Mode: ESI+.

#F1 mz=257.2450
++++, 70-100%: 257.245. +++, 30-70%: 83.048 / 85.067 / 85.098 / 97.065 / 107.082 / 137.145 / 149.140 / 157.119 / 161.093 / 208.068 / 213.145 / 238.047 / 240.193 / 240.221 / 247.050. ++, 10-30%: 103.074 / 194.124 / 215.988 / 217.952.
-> Ion formula probably C16H33O2+. This scan alone may not settle the call. Much of the strong signal is not assigned to this ion. RT 180 s.

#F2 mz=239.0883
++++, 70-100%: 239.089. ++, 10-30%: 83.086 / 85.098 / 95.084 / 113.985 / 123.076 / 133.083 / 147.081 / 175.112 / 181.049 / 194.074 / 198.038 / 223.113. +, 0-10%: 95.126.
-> Ion formula probably C10H16NaO5+. Another ion of the same compound would help confirm this. RT 183 s.

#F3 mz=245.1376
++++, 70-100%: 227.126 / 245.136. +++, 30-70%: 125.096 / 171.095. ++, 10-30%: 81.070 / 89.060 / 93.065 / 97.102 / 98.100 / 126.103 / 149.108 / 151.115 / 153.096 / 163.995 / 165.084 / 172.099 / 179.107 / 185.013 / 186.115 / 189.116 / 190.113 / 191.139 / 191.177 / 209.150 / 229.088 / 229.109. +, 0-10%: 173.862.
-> Ion formula probably C12H21O5+. RT 184 s.

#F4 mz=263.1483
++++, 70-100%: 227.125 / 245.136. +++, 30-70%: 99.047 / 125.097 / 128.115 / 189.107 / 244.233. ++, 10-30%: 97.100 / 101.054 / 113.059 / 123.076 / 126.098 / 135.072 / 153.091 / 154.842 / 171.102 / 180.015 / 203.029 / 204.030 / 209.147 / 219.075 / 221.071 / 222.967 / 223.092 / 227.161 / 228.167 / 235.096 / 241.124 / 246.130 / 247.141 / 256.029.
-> Tentatively the lipid MG 9:1;O2 (C12H22O6, [M+H]+). Much of the strong signal is not assigned to this ion. RT 186 s.

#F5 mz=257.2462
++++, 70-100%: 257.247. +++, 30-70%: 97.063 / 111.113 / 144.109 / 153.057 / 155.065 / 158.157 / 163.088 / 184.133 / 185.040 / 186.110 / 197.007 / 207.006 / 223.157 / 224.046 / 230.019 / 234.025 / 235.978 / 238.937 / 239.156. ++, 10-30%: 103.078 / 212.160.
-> Ion formula probably C16H33O2+. This scan alone may not settle the call. Much of the strong signal is not assigned to this ion. RT 187 s.

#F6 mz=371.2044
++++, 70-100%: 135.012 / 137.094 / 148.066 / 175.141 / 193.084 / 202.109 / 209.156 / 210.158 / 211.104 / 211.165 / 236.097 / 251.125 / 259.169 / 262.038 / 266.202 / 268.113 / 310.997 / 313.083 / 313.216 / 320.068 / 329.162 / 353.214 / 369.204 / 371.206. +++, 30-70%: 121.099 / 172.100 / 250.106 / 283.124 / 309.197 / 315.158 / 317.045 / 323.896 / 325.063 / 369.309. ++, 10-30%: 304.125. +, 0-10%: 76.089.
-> Ion formula probably C19H31O7+. This scan alone may not settle the call. Much of the strong signal is not assigned to this ion. RT 189 s.

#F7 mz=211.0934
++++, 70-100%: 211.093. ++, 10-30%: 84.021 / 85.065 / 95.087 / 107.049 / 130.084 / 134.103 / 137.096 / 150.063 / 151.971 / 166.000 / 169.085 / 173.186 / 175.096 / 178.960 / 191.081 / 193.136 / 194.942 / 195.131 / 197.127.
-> The ion is C9H16NaO4+. Another ion of the same compound would help confirm this. RT 190 s.

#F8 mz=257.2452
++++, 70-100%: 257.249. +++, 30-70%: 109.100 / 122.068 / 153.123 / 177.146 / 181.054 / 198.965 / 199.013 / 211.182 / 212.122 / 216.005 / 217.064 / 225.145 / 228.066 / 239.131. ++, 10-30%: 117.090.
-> Ion formula probably C16H33O2+. This scan alone may not settle the call. Much of the strong signal is not assigned to this ion. RT 192 s.

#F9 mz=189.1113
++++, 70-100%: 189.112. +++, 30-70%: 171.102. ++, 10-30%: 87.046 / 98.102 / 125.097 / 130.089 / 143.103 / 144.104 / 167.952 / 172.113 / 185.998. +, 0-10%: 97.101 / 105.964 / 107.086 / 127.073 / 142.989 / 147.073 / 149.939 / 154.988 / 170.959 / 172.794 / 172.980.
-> Ion C9H17O4+, likely [M+H]+ of C9H16O4; structure open. RT 193 s.

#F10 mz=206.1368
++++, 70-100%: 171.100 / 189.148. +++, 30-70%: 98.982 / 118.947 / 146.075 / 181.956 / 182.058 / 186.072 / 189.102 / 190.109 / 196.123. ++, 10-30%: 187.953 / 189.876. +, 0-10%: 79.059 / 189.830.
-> The ion is C9H20NO4+. This scan alone may not settle the call. Much of the strong signal is not assigned to this ion. RT 193 s.

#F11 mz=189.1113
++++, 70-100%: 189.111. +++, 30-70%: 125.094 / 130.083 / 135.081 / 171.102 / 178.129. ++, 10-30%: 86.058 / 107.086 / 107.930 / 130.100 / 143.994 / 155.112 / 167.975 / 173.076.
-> The ion is C9H17O4+. This scan alone may not settle the call. RT 194 s.

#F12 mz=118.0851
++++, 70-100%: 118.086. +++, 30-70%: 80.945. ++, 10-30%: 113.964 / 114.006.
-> The ion is C5H12NO2+. This scan alone may not settle the call. RT 196 s.

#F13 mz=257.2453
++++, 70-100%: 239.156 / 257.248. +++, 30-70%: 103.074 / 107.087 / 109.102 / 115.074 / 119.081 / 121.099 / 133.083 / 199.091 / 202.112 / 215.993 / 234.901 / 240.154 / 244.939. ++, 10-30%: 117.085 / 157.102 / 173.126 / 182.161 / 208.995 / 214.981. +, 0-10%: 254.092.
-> Ion formula probably C16H33O2+. This scan alone may not settle the call. Much of the strong signal is not assigned to this ion. RT 196 s.

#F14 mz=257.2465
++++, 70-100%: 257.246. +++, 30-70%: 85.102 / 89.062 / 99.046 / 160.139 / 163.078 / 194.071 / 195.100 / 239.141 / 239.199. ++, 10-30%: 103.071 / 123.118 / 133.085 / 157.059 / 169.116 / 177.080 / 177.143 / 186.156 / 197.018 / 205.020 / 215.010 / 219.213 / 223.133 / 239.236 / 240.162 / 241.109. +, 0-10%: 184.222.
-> Ion formula probably C16H33O2+. This scan alone may not settle the call. Much of the strong signal is not assigned to this ion. RT 197 s.

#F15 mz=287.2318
++++, 70-100%: 184.168 [C11H22NO+]. +++, 30-70%: 185.171. ++, 10-30%: 84.080 [C5H10N+] / 103.052 / 111.117 [C8H15+] / 121.101 [C9H13+] / 123.080 [C8H11O+] / 156.094 / 216.122 / 231.983 / 246.984 / 251.204 / 285.277. +, 0-10%: 123.118 [C9H15+] / 152.111 / 164.151 / 183.844 / 184.816 / 185.898 / 233.071 / 241.952 / 243.116.
-> Ion C15H31N2O3+, likely [M+H]+ of C15H30N2O3; structure open. This scan alone may not settle the call. Confidence 0.77. RT 200 s.
Ranked candidates for C15H30N2O3 [M+H]+: carboxymethyl-dimethyl-[3-(octanoylamino)propyl]azanium, CCCCCCCC(=O)NCCC[N+](C)(C)CC(=O)[O-] (0.42) | other (0.58)

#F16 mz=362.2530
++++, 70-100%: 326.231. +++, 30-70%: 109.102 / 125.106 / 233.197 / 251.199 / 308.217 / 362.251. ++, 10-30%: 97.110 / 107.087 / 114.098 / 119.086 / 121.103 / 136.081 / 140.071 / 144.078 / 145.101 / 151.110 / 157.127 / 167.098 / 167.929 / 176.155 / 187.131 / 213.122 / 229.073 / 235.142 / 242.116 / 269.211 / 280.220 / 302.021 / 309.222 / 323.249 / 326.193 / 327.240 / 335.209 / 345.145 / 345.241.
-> Ion formula probably C18H36NO6+. This scan alone may not settle the call. RT 200 s.

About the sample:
Source: Homo sapiens
MS platform: maXis
Sample metadata: time: week 0; material: skin swab, Face; clinical group: healthy; treatment: personal products before study; method: C18 positive ESI, maXis Q-TOF
Dataset: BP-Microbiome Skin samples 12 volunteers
